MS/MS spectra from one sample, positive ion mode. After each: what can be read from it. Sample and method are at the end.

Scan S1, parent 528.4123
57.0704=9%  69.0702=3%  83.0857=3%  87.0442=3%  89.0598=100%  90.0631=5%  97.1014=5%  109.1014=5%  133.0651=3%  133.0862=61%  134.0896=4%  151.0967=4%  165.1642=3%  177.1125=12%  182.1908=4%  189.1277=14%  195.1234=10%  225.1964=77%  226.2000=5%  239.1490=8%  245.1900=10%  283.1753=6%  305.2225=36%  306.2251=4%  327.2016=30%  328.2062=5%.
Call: Likely formula C26H54O9 ([M+NH4]+, ion C26H58NO9+). This scan alone may not settle the call. (p = 0.87). Elutes at 4.4 min.
Ranked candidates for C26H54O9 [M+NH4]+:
0.12 CCCCCCCCCCC(O)COCCOCCOCCOCCOCCOCCOCCO
0.04 OCCCCCCCCCCCCOCCOCCOCCOCCOCCOCCOCCO (in silico)
0.84 not listed
Peaks:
327.2016 C14H31O8+
283.1753 C12H27O7+
245.1900 C17H25O+
239.1490 C10H23O6+
195.1234 C8H19O5+
189.1277 C13H17O+
177.1125 C8H17O4+
133.0862 C6H13O3+
109.1014 C8H13+
97.1014 C7H13+
89.0598 C4H9O2+
57.0704 C4H9+

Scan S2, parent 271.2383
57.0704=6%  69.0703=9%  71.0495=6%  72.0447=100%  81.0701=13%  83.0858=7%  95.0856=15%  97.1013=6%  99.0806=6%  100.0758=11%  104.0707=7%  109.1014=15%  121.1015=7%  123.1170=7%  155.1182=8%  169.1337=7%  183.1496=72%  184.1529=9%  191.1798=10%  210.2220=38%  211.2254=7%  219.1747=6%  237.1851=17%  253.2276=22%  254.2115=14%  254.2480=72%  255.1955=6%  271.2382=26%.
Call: Likely formula C15H30N2O2 ([M+H]+, ion C15H31N2O2+). (p = 0.77). Elutes at 4.4 min.
Peaks:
271.2382 C15H31N2O2+ (precursor)
254.2115 C15H28NO2+ loss of NH3
253.2276 C15H29N2O+ loss of H2O
210.2220 C14H28N+ loss of CH3NO2
191.1798 C14H23+ loss of CH8N2O2
183.1496 C10H19N2O+ loss of C5H12O
169.1337 C9H17N2O+ loss of C6H14O
155.1182 C8H15N2O+ loss of C7H16O
123.1170 C9H15+ loss of C6H16N2O2
121.1015 C9H13+ loss of C6H18N2O2
109.1014 C8H13+ loss of C7H18N2O2
104.0707 C4H10NO2+ loss of C11H21N
100.0758 C5H10NO+ loss of C10H21NO
99.0806 C6H11O+ loss of C9H20N2O
97.1013 C7H13+ loss of C8H18N2O2
95.0856 C7H11+ loss of C8H20N2O2
83.0858 C6H11+ loss of C9H20N2O2
81.0701 C6H9+ loss of C9H22N2O2
72.0447 C3H6NO+ loss of C12H25NO
71.0495 C4H7O+
69.0703 C5H9+
57.0704 C4H9+

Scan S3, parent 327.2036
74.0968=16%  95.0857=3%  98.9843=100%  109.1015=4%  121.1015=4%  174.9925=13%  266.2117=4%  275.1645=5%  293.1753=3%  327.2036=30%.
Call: Best ion formula, uncertain: C18H28N2NaO2+. Another ion of the same compound would help confirm this. (p = 0.76). Elutes at 4.4 min.
Peaks:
327.2036 C18H28N2NaO2+ (precursor)
74.0968 C4H12N+

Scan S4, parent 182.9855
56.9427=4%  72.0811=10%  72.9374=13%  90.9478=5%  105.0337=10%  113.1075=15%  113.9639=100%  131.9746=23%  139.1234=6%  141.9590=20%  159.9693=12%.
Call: Reads as inorganic or metal-containing ion. (p = 0.80). Elutes at 4.4 min.

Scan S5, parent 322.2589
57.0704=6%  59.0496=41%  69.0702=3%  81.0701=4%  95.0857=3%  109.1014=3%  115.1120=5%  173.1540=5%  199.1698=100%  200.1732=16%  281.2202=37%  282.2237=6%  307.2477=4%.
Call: Likely formula C16H32O5 ([M+NH4]+, ion C16H36NO5+). Some main peaks are unassigned, so the spectrum may be mixed. Elutes at 4.4 min.

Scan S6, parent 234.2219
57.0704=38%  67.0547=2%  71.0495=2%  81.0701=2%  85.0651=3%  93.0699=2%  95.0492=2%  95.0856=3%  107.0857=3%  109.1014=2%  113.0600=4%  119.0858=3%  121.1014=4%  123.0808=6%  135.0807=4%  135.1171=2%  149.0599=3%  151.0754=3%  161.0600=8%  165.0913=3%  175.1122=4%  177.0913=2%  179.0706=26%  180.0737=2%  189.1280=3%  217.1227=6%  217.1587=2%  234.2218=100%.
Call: Ion formula C16H28N+; adduct and structure open. Elutes at 4.4 min.

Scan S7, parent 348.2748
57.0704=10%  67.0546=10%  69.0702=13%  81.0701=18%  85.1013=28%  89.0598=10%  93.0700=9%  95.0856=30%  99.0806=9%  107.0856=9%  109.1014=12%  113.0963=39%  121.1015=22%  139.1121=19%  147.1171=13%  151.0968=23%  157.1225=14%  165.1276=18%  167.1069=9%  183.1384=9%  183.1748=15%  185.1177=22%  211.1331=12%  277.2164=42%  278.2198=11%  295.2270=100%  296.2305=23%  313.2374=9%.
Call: A weak lead: FA 18:1;O3, C18H34O5, [M+NH4]+. (p = 0.56). Elutes at 4.5 min.
Peaks:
313.2374 C18H33O4+ loss of H2O + NH3
295.2270 C18H31O3+ loss of 2 H2O + NH3
277.2164 C18H29O2+ loss of H9NO3
185.1177 C10H17O3+ loss of C8H21NO2
183.1748 C12H23O+ loss of C6H15NO4
183.1384 C11H19O2+ loss of C7H19NO3
167.1069 C10H15O2+ loss of C8H23NO3
165.1276 C11H17O+ loss of C7H21NO4
157.1225 C9H17O2+ loss of C9H21NO3
151.0968 C6H15O4+ loss of C12H23NO
147.1171 C11H15+
139.1121 C9H15O+
121.1015 C9H13+
113.0963 C7H13O+
109.1014 C8H13+
107.0856 C8H11+
99.0806 C6H11O+
95.0856 C7H11+
93.0700 C7H9+
85.1013 C6H13+
81.0701 C6H9+
69.0702 C5H9+
67.0546 C5H7+
57.0704 C4H9+

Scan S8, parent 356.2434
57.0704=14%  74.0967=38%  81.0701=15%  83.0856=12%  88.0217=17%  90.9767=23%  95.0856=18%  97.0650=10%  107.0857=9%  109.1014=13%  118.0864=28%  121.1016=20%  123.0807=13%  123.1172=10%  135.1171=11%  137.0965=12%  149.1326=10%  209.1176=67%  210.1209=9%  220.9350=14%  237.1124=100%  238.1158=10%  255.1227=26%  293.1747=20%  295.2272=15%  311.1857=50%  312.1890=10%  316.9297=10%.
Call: Best ion formula, uncertain: C19H34NO5+. (p = 0.79). Elutes at 4.5 min.
Peaks:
311.1857 C17H27O5+ loss of C2H7N
295.2272 C18H31O3+ loss of CH3NO2
293.1747 C17H25O4+ loss of C2H9NO
255.1227 C13H19O5+ loss of C6H15N
209.1176 C12H17O3+ loss of C7H17NO2
149.1326 C11H17+
137.0965 C9H13O+
135.1171 C10H15+
123.1172 C9H15+
123.0807 C8H11O+
121.1016 C9H13+
109.1014 C8H13+
107.0857 C8H11+
97.0650 C6H9O+
95.0856 C7H11+
83.0856 C6H11+
81.0701 C6H9+
57.0704 C4H9+

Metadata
MS platform: Q Exactive
Study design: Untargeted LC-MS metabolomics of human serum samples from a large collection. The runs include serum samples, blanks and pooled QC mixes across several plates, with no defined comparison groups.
This injection: run type: blank
Dataset: U19 T1000 Serum Untargeted Metabolomics
Tags: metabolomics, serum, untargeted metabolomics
